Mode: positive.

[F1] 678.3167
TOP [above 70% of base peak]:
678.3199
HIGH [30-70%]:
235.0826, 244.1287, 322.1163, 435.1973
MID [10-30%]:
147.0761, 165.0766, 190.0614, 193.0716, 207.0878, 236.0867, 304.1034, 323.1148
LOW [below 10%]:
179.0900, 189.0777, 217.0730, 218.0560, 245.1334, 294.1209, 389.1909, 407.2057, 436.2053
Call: Tentative composition C29H44N9O10+. RT = 104 s.
Peak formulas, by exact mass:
  m/z 678.3199 C29H44N9O10+ precursor
  m/z 218.0560 C10H8N3O3+
  m/z 190.0614 C9H8N3O2+
  m/z 189.0777 C9H9N4O+
  m/z 147.0761 C5H11N2O3+

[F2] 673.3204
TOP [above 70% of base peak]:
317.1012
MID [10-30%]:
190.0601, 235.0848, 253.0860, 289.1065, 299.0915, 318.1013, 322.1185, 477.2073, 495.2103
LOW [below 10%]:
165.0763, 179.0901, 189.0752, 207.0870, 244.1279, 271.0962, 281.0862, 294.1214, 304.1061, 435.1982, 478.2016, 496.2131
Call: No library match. Formula: undetermined. RT = 103 s

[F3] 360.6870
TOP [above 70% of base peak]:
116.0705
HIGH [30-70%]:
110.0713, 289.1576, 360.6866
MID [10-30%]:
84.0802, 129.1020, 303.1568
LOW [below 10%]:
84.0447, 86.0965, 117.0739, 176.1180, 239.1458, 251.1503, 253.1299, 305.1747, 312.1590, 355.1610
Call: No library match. Formula: undetermined. By mass alone: 116.0705 C5H10NO2+, 86.0965 C5H12N+, 84.0802 C5H10N+, 84.0447 C4H6NO+. RT = 104 s

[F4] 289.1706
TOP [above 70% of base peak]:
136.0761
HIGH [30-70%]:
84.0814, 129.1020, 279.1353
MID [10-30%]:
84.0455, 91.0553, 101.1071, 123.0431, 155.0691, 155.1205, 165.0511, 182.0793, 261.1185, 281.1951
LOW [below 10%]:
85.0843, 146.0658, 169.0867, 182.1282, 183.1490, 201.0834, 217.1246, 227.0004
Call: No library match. Formula: undetermined. By mass alone: 101.1071 C5H13N2+, 84.0814 C5H10N+, 84.0455 C4H6NO+. Often a marker: 84.0814 (lysine or pipecolate immonium); isomers are possible. RT = 100 s

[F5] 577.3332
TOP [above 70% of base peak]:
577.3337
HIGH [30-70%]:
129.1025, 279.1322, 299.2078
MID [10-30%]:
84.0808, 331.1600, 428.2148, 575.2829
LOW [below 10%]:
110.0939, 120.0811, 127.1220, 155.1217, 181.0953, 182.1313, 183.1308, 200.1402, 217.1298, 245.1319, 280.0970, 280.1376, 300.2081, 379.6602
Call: C28H45N6O7+; most likely C28H44N6O7 as [M+H]+. No structure assigned. RT = 102 s.
Peak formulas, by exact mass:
  m/z 577.3337 C28H45N6O7+ precursor
  m/z 331.1600 C13H23N4O6+
  m/z 299.2078 C14H27N4O3+
  m/z 280.0970 C17H14NO3+
  m/z 245.1319 C19H17+
  m/z 217.1298 C8H17N4O3+
  m/z 129.1025 C6H13N2O+
  m/z 127.1220 C7H15N2+
  m/z 120.0811 C8H10N+
  m/z 84.0808 C5H10N+

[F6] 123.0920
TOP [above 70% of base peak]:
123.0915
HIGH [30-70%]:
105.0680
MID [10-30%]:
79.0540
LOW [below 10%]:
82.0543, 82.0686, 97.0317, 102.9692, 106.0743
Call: C7H11N2+; most likely C7H10N2 as [M+H]+. No structure assigned. RT = 107 s

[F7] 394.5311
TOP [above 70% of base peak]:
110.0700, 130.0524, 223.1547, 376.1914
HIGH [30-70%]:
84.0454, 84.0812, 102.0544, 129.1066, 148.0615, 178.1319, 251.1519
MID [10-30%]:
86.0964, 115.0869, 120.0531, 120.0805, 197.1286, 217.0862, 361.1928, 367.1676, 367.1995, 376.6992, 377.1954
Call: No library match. Formula: undetermined. By mass alone: 115.0869 C5H11N2O+, 102.0544 C4H8NO2+, 86.0964 C5H12N+, 84.0812 C5H10N+, 84.0454 C4H6NO+. Often a marker: 86.0964 (leucine or isoleucine immonium), 84.0812 (lysine or pipecolate immonium), 84.0454 (glutamate or glutamine fragment); isomers are possible. RT = 93 s

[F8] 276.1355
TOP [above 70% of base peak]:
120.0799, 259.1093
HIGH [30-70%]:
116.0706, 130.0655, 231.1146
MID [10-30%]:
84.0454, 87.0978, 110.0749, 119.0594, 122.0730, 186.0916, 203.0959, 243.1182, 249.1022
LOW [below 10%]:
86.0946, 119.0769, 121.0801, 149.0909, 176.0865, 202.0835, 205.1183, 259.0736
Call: Tentative composition C14H18N3O3+. A better scan would help confirm this. RT = 102 s.
Structure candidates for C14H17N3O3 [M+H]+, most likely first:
  24% Alanyl-tryptophan, CC(N)C(=O)NC(Cc1c[nH]c2ccccc12)C(=O)O
  76% something else
Peak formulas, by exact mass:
  m/z 259.1093 C14H15N2O3+ (loss of NH3)
  m/z 231.1146 C13H15N2O2+ (loss of CH3NO)
  m/z 186.0916 C12H12NO+ (loss of C2H6N2O2)
  m/z 149.0909 C5H13N2O3+
  m/z 130.0655 C9H8N+
  m/z 120.0799 C8H10N+
  m/z 119.0594 C7H7N2+
  m/z 116.0706 C5H10NO2+
  m/z 86.0946 C5H12N+
  m/z 84.0454 C4H6NO+

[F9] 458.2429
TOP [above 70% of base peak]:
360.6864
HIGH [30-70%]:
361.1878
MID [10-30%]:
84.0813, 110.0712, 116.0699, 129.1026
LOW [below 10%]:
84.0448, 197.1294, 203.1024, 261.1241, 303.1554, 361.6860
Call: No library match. Formula: undetermined. By mass alone: 116.0699 C5H10NO2+, 84.0813 C5H10N+, 84.0448 C4H6NO+. RT = 103 s

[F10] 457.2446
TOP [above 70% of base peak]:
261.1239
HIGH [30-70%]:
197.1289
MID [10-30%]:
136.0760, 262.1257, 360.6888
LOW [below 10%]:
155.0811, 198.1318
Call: [M+H]+ of C24H32N4O5; a weak lead is Mabetailiamide, CC(C)C1NC(=O)C2CCCN2C(=O)C(Cc2ccc(O)cc2)NC(=O)C2CCCN2C1=O or something close to it. Class: Carboxylic acids and derivatives. RT = 98 s.
Structure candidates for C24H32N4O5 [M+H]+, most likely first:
  59% Mabetailiamide, CC(C)C1NC(=O)C2CCCN2C(=O)C(Cc2ccc(O)cc2)NC(=O)C2CCCN2C1=O
  41% something else
Peak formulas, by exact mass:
  m/z 261.1239 C14H17N2O3+
  m/z 197.1289 C10H17N2O2+
  m/z 155.0811 C7H11N2O2+
  m/z 136.0760 C8H10NO+

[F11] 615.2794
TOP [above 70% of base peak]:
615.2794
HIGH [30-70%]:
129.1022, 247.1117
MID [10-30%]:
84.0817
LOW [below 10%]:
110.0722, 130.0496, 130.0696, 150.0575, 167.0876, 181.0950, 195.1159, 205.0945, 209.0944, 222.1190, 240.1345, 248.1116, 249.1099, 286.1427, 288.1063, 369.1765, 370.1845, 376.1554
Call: C26H43N6O9S+; most likely C26H42N6O9S as [M+H]+. No structure assigned. RT = 99 s.
Peak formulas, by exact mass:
  m/z 615.2794 C26H43N6O9S+ precursor
  m/z 240.1345 C11H18N3O3+
  m/z 222.1190 C6H16N5O4+
  m/z 150.0575 C5H12NO2S+
  m/z 130.0696 C6H12NS+
  m/z 130.0496 C5H8NO3+
  m/z 129.1022 C6H13N2O+
  m/z 84.0817 C5H10N+

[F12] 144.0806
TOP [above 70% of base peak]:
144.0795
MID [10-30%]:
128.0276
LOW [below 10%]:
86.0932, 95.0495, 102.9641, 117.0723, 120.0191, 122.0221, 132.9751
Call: Tentative composition C10H10N+. A better scan would help confirm this. RT = 94 s

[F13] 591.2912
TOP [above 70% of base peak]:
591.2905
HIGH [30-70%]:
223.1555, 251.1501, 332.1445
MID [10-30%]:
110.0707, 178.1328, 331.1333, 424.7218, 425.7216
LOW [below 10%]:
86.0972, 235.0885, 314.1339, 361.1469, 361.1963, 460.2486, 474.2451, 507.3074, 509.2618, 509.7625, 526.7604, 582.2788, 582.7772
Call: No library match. Formula: undetermined. By mass alone: 86.0972 C5H12N+. Often a marker: 86.0972 (leucine or isoleucine immonium); isomers are possible. RT = 93 s

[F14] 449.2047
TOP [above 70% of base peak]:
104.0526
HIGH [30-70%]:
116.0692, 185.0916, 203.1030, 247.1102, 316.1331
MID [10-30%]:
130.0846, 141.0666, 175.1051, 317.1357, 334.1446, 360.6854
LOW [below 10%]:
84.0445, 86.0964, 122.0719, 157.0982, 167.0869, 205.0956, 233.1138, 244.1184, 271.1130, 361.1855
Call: [M+H]+ of C18H32N4O7S; probably CSCCC(NC(=O)C(NC(=O)C(N)C(C)O)C(C)O)C(=O)N1CCCC1C(=O)O or a near isomer. Class: Carboxylic acids and derivatives. RT = 107 s.
Structure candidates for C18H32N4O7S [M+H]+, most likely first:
  77% CSCCC(NC(=O)C(NC(=O)C(N)C(C)O)C(C)O)C(=O)N1CCCC1C(=O)O
  23% something else
Peak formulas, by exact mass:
  m/z 361.1855 C18H25N4O4+ (loss of H8O3S)
  m/z 316.1331 C13H22N3O4S+
  m/z 247.1102 C10H19N2O3S+
  m/z 244.1184 C11H18NO5+
  m/z 233.1138 C9H17N2O5+
  m/z 205.0956 C11H13N2O2+
  m/z 203.1030 C8H15N2O4+
  m/z 185.0916 C8H13N2O3+
  m/z 157.0982 C7H13N2O2+
  m/z 141.0666 C6H9N2O2+
  m/z 122.0719 C6H8N3+
  m/z 116.0692 C5H10NO2+
  m/z 104.0526 C4H10NS+
  m/z 86.0964 C5H12N+
  m/z 84.0445 C4H6NO+

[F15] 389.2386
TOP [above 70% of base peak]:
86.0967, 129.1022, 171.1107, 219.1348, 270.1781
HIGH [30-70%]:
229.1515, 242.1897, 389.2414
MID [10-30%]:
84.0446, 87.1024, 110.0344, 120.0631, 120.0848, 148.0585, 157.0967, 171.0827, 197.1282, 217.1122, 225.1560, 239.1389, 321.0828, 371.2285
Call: C17H33N4O6+; most likely C17H32N4O6 as [M+H]+. No structure assigned. Class: Polypeptides. A better scan would help confirm this. RT = 105 s.
Peak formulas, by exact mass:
  m/z 389.2414 C17H33N4O6+ precursor
  m/z 371.2285 C17H31N4O5+ (loss of H2O)
  m/z 270.1781 C13H24N3O3+
  m/z 239.1389 C12H19N2O3+
  m/z 225.1560 C7H21N4O4+
  m/z 219.1348 C9H19N2O4+
  m/z 197.1282 C10H17N2O2+
  m/z 171.1107 C8H15N2O2+
  m/z 157.0967 C7H13N2O2+
  m/z 129.1022 C6H13N2O+
  m/z 110.0344 C4H4N3O+
  m/z 86.0967 C5H12N+
  m/z 84.0446 C4H6NO+

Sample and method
Species named by the depositors: Escherichia coli
MS platform: maXis 4G
Extract: solid-phase extraction, methanol eluate
Material: culture supernatant
Medium: tryptic soy broth
Project: AMG Bloom Attack
